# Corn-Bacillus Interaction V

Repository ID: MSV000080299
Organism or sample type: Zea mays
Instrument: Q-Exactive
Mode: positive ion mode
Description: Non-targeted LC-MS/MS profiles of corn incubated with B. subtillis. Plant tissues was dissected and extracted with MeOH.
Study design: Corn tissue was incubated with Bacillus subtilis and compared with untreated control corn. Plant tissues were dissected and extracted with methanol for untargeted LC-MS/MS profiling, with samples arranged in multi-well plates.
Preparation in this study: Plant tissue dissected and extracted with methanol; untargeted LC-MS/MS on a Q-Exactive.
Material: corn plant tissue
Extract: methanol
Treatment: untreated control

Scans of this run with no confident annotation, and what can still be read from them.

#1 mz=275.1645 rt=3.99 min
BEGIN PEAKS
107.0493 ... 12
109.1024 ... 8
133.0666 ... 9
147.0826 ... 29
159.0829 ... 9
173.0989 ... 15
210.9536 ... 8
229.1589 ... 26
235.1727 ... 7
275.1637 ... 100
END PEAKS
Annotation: Ion formula C17H23O3+; adduct and structure open. This scan alone may not settle the call.

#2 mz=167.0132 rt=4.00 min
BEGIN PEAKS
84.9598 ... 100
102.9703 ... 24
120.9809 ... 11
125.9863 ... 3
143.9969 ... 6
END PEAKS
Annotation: Likely calcium adduct ion: CaC5H7N2O2+. Confidence 0.89.

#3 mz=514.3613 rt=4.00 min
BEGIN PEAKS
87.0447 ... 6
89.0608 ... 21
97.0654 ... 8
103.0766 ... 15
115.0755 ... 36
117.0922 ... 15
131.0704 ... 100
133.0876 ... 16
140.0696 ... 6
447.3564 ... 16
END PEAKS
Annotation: Best ion formula, uncertain: C24H52NO10+. Confidence 0.51.
Possible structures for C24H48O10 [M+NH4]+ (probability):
- CCCCCCOCCOCCOCCOCCOCCOCCOCCOCCC(=O)OC: 31%
- C=COCCOCCOCCOCCOCCOCCOCCOCCOCCOCCCC: 10%
- CCCCCCOCCOCCOCCOCCOCCOCCOCCOCCOC(C)=O: 3%
- other: 56%
Annotated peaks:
- 87.0447: C4H7O2+
- 89.0608: C4H9O2+
- 97.0654: C6H9O+
- 115.0755: C6H11O2+
- 131.0704: C6H11O3+

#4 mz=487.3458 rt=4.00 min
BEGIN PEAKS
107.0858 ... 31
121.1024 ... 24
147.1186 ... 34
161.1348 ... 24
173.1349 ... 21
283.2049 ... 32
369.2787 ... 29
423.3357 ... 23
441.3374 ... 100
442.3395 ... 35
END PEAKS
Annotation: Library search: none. No formula scored well. Mass differences fit CH2O2 to 441.3374. Low-mass fragments fit 107.0858 C8H11+.

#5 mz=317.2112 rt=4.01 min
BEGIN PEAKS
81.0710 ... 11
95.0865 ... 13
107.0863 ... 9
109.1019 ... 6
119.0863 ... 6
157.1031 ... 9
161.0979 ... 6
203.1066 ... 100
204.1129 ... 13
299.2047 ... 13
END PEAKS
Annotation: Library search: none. No formula scored well. Low-mass fragments fit 119.0863 C9H11+, 109.1019 C8H13+, 107.0863 C8H11+, 95.0865 C7H11+, 81.0710 C6H9+.

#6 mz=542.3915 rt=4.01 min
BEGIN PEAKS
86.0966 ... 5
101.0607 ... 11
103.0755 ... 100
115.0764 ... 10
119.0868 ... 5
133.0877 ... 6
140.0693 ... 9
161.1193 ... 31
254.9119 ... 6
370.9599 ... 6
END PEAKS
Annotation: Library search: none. No formula scored well. Low-mass fragments fit 115.0764 C6H11O2+, 101.0607 C5H9O2+, 86.0966 C5H12N+.

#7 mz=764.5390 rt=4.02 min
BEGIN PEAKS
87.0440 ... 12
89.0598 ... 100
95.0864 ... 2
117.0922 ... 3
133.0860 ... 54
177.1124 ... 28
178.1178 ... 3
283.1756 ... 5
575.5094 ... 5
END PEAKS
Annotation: Best ion formula, uncertain: C36H78NO15+. Likely class: Organooxygen compounds. Confidence 0.65.
Possible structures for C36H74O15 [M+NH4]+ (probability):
- CCCCCCCCOCCOCCOCCOCCOCCOCCOCCOCCOCCOCCOCCOCCOCCOCCO: 43%
- other: 57%
Annotated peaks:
- 87.0440: C4H7O2+
- 89.0598: C4H9O2+
- 133.0860: C6H13O3+
- 177.1124: C8H17O4+
- 283.1756: C12H27O7+

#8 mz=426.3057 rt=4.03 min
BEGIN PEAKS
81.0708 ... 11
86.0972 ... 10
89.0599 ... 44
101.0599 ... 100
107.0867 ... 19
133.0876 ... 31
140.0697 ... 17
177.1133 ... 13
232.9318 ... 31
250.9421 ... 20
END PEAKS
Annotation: Ion formula C20H44NO8+; adduct and structure open. This scan alone may not settle the call. Confidence 0.92.
Annotated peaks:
- 81.0708: C6H9+
- 89.0599: C4H9O2+
- 101.0599: C5H9O2+
- 177.1133: C8H17O4+

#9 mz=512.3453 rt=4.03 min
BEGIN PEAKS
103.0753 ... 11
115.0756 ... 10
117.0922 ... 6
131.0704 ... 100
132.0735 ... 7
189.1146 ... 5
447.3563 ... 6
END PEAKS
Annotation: Best ion formula, uncertain: C24H50NO10+. Confidence 0.59.
Annotated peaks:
- 103.0753: C5H11O2+
- 115.0756: C6H11O2+
- 131.0704: C6H11O3+

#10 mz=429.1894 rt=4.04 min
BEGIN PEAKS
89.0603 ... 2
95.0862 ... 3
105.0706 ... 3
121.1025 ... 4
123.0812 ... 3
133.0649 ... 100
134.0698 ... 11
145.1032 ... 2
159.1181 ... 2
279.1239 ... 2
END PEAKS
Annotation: Best ion formula, uncertain: C24H29O7+. Confidence 0.88.
Annotated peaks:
- 133.0649: C9H9O+

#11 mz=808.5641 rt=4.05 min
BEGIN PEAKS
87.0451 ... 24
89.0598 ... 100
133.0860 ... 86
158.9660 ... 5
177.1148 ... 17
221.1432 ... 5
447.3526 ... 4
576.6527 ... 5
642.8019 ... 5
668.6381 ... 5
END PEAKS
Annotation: Best ion formula, uncertain: C38H82NO16+. Likely class: Organooxygen compounds. Confidence 0.68.
Possible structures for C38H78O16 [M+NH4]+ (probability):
- OCCOCCOCCOCCOCCOCCOCCOCCCCCCCCCCOCCOCCOCCOCCOCCOCCOCCO (in silico): 12%
- CCCCCCCCOCCOCCOCCOCCOCCOCCOCCOCCOCCOCCOCCOCCOCCOCCOCCO: 11%
- other: 77%
Annotated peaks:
- 87.0451: C4H7O2+
- 89.0598: C4H9O2+
- 133.0860: C6H13O3+
- 177.1148: C11H15NO+•

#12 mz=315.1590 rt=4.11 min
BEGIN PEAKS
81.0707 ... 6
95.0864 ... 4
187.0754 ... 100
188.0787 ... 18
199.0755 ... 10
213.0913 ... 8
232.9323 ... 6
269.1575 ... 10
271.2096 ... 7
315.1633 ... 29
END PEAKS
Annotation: [M+H]+ of C19H22O4; best candidate, uncertain: CC(=O)c1ccc2c(c1)C(=O)CC1C(C)(C(=O)O)CCCC21C. Confidence 0.52.
Possible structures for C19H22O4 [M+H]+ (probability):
- CC(=O)c1ccc2c(c1)C(=O)CC1C(C)(C(=O)O)CCCC21C: 52%
- other: 48%
Annotated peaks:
- 81.0707: C6H9+
- 95.0864: C7H11+
- 187.0754: C12H11O2+
- 199.0755: C13H11O2+
- 213.0913: C14H13O2+

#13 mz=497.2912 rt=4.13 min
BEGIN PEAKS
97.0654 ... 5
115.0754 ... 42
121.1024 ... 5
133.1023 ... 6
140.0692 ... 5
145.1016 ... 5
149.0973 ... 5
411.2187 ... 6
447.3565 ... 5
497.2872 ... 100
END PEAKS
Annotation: Best ion formula, uncertain: C30H41O6+. Confidence 0.54.
Annotated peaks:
- 97.0654: C6H9O+
- 115.0754: C6H11O2+
- 145.1016: C11H13+
- 411.2187: C25H31O5+
- 497.2872: C30H41O6+ precursor

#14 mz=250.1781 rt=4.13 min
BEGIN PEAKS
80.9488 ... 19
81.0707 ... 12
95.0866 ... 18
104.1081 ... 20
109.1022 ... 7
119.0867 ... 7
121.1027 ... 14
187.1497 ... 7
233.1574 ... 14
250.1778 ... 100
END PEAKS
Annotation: Tentatively 13-aminotridec-8-enoic acid, NCCCCC=CCCCCCCC(=O)O or a related isomer (C13H25NO2, [M+Na]+). Likely class: Fatty Acyls. Another ion of the same compound would help confirm this. Confidence 0.62.
Annotated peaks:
- 81.0707: C6H9+
- 95.0866: C7H11+
- 104.1081: C5H14NO+
- 109.1022: C8H13+
- 250.1778: C13H25NNaO2+ precursor

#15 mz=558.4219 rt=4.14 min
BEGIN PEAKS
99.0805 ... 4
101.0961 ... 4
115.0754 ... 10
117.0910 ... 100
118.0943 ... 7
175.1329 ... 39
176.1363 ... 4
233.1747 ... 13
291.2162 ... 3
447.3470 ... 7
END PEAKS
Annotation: [M+NH4]+ of C27H56O10; best candidate, uncertain: PPG (9), CC(O)COC(C)COC(C)COC(C)COC(C)COC(C)COC(C)COC(C)COC(C)CO. Likely class: Organooxygen compounds. Confidence 0.67.
Possible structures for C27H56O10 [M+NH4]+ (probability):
- PPG (9), CC(O)COC(C)COC(C)COC(C)COC(C)COC(C)COC(C)COC(C)COC(C)CO: 67%
- other: 33%
Annotated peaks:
- 101.0961: C6H13O+
- 115.0754: C6H11O2+
- 117.0910: C6H13O2+
- 175.1329: C9H19O3+
- 233.1747: C12H25O4+

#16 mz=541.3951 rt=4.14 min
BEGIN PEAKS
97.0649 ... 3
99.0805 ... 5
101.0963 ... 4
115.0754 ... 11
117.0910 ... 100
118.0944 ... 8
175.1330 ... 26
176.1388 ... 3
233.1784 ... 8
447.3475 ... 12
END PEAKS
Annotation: [M+H]+ of C27H56O10; best candidate, uncertain: PPG (9), CC(O)COC(C)COC(C)COC(C)COC(C)COC(C)COC(C)COC(C)COC(C)CO. Likely class: Organooxygen compounds. Confidence 0.67.
Possible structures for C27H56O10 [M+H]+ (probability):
- PPG (9), CC(O)COC(C)COC(C)COC(C)COC(C)COC(C)COC(C)COC(C)COC(C)CO: 67%
- other: 33%
Annotated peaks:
- 99.0805: C6H11O+
- 115.0754: C6H11O2+
- 117.0910: C6H13O2+
- 175.1330: C9H19O3+

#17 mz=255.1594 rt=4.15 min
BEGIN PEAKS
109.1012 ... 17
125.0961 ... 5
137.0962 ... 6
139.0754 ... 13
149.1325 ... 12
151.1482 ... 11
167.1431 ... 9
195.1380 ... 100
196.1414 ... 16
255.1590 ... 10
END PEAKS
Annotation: Ion C14H23O4+, likely [M+H]+ of C14H22O4; structure open. Confidence 0.90.
Annotated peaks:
- 109.1012: C8H13+
- 125.0961: C8H13O+
- 137.0962: C9H13O+
- 139.0754: C8H11O2+
- 149.1325: C11H17+
- 151.1482: C11H19+
- 167.1431: C11H19O+
- 195.1380: C12H19O2+
- 255.1590: C14H23O4+ precursor

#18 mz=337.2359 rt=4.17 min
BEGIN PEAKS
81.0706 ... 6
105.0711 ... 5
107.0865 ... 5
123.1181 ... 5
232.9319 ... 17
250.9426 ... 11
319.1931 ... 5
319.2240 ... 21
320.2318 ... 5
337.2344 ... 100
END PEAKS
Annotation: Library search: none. No formula scored well. Mass differences fit H2O to 319.2240. Low-mass fragments fit 107.0865 C8H11+, 81.0706 C6H9+.

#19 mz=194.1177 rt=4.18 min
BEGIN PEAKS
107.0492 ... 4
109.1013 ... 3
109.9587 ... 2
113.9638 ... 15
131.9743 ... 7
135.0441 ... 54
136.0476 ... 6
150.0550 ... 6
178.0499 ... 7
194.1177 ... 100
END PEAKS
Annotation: Ion C11H16NO2+, likely [M+H]+ of C11H15NO2; structure open. Confidence 0.72.
Annotated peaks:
- 107.0492: C7H7O+
- 109.1013: C8H13+
- 135.0441: C8H7O2+
- 150.0550: C8H8NO2+
- 194.1177: C11H16NO2+ precursor

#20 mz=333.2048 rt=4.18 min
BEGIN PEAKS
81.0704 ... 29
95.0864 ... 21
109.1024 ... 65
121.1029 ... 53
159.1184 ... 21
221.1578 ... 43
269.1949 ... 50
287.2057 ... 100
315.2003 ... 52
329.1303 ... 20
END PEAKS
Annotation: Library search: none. No formula scored well. Low-mass fragments fit 95.0864 C7H11+, 81.0704 C6H9+.

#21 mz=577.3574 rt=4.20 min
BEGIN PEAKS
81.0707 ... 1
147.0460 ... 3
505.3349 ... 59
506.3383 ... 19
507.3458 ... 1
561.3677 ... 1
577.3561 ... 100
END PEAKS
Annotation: Best ion formula, uncertain: C27H54NaO11+. This scan alone may not settle the call. Confidence 0.73.
Possible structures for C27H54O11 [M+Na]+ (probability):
- CCCCCCCCOCCOCCOCCOCCOCCOCCOCCOCCOCCC(=O)O: 32%
- other: 68%

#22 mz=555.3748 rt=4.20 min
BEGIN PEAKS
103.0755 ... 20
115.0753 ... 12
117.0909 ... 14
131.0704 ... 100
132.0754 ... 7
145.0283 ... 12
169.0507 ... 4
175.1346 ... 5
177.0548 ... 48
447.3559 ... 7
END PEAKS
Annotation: Ion C27H55O11+, likely [M+H]+ of C27H54O11; structure open. Confidence 0.81.
Possible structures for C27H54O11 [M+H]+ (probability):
- CC(O)COC(C)COC(C)COC(C)COC(C)COC(C)COC(C)COC(C)COC(C)C(=O)O (in silico): 14%
- CC(O)COC(C)COC(C)COC(C)C(=O)OC(C)COC(C)COC(C)COC(C)COC(C)CO: 8%
- CC(O)COC(C)COC(C)COC(C)COC(C)COC(C)COC(C)COC(C)COCCC(=O)O: 7%
- other: 71%
Annotated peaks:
- 103.0755: C5H11O2+
- 115.0753: C6H11O2+
- 117.0909: C6H13O2+
- 131.0704: C6H11O3+
- 145.0283: C9H5O2+
- 177.0548: C10H9O3+

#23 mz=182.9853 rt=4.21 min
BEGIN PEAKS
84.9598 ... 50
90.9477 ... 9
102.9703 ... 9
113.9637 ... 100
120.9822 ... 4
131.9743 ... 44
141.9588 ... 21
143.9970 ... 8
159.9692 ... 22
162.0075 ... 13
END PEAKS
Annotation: Likely inorganic or metal-containing ion. Confidence 0.80.

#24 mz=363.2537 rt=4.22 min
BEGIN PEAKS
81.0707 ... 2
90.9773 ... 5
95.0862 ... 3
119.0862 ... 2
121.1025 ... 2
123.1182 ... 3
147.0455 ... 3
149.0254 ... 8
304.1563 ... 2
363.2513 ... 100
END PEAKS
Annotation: Ion formula C22H35O4+; adduct and structure open.

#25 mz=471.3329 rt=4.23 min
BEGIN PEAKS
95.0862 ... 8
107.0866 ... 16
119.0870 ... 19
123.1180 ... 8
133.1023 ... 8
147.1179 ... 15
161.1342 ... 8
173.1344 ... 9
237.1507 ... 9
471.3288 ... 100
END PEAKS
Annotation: Best ion formula, uncertain: C26H47O7+.

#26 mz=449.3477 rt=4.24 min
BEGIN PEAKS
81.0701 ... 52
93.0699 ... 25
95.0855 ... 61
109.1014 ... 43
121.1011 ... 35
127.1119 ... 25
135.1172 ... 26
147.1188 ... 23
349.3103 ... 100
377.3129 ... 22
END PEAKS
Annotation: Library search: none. Tentative formulas, best first: C24H49O7+, score 0.45. Low-mass fragments fit 135.1172 C10H15+, 121.1011 C9H13+, 109.1014 C8H13+, 95.0855 C7H11+, 93.0699 C7H9+, 81.0701 C6H9+.

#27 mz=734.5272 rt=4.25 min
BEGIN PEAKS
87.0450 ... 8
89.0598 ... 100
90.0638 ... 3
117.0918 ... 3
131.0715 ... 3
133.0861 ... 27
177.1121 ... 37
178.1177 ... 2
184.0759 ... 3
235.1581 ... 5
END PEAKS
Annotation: Ion C35H76NO14+, likely [M+NH4]+ of C35H72O14; structure open. Confidence 0.76.
Possible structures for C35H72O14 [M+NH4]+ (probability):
- CC(CO)OCC(C)OCC(C)OCC(C)OCC(C)OCC(C)OCC(C)OCC(C)OCC(C)OCCOCCOCCOCCO (in silico): 14%
- CCCCCCCCCOCCOCCOCCOCCOCCOCCOCCOCCOCCOCCOCCOCCOCCO: 5%
- other: 81%
Annotated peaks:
- 87.0450: C4H7O2+
- 89.0598: C4H9O2+
- 133.0861: C6H13O3+
- 177.1121: C8H17O4+

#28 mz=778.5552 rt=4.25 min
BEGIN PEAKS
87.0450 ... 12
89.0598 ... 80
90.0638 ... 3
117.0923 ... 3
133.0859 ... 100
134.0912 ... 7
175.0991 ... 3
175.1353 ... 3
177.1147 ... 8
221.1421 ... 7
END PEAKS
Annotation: Ion C37H80NO15+, likely [M+NH4]+ of C37H76O15; structure open. This scan alone may not settle the call. Confidence 0.74.
Possible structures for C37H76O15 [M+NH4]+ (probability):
- CCCCCCCCCOCCOCCOCCOCCOCCOCCOCCOCCOCCOCCOCCOCCOCCOCCO: 27%
- other: 73%
Annotated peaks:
- 87.0450: C4H7O2+
- 89.0598: C4H9O2+
- 133.0859: C6H13O3+

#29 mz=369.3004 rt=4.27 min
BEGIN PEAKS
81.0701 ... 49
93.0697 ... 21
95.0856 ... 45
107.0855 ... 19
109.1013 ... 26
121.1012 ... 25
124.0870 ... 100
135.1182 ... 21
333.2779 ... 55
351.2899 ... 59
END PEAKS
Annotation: Ion formula C22H41O4+; adduct and structure open. Confidence 0.93.
Annotated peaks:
- 81.0701: C6H9+
- 93.0697: C7H9+
- 95.0856: C7H11+
- 107.0855: C8H11+
- 109.1013: C8H13+
- 121.1012: C9H13+
- 333.2779: C22H37O2+
- 351.2899: C22H39O3+

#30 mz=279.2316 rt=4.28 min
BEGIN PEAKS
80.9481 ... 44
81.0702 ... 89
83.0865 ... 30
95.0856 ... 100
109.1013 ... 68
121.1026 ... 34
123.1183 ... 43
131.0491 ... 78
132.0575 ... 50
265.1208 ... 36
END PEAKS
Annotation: Ion formula C18H31O2+; adduct and structure open.

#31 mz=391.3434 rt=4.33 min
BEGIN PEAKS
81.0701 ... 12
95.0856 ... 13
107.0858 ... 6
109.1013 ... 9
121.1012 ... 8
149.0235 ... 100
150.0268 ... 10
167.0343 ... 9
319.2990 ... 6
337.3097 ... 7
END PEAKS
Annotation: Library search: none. No formula scored well. Low-mass fragments fit 121.1012 C9H13+, 109.1013 C8H13+, 107.0858 C8H11+, 95.0856 C7H11+, 81.0701 C6H9+.

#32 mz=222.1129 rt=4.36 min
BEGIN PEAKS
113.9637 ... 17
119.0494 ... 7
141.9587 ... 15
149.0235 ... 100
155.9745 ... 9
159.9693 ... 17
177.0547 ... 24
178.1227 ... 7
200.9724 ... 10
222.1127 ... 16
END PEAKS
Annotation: Best ion formula, uncertain: C12H16NO3+. This scan alone may not settle the call. Confidence 0.86.
Annotated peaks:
- 119.0494: C8H7O+
- 149.0235: C8H5O3+
- 177.0547: C10H9O3+
- 178.1227: C11H16NO+
- 222.1127: C12H16NO3+ precursor

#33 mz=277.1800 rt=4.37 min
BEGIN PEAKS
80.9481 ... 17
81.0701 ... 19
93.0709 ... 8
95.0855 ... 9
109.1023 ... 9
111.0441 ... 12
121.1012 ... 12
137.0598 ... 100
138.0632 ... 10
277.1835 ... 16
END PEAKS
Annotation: Ion formula C17H25O3+; adduct and structure open. This scan alone may not settle the call. Confidence 0.96.
Possible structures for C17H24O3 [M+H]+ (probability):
- Onchidal, C=C1CCCC(C)(C)C1CC=C(C=O)C=COC(C)=O: 11%
- (3-formyl-7,11-dimethyldodeca-1,3,6,10-tetraenyl) acetate, CC(=O)OC=CC(C=O)=CCC=C(C)CCC=C(C)C: 5%
- CC(=O)OC=CC(C=O)=CCC1C(C)=CCCC1(C)C: 4%
- other: 80%
Annotated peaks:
- 81.0701: C6H9+
- 93.0709: C7H9+
- 95.0855: C7H11+
- 111.0441: C6H7O2+
- 121.1012: C9H13+
- 137.0598: C8H9O2+

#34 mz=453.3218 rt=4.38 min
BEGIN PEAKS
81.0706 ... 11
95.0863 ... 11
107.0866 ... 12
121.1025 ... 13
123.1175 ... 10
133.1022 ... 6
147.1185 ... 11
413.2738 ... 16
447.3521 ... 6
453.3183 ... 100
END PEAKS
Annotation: Best ion formula, uncertain: C26H45O6+. Confidence 0.59.
Annotated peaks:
- 81.0706: C6H9+
- 95.0863: C7H11+
- 107.0866: C8H11+
- 123.1175: C9H15+
- 133.1022: C10H13+
- 453.3183: C26H45O6+ precursor
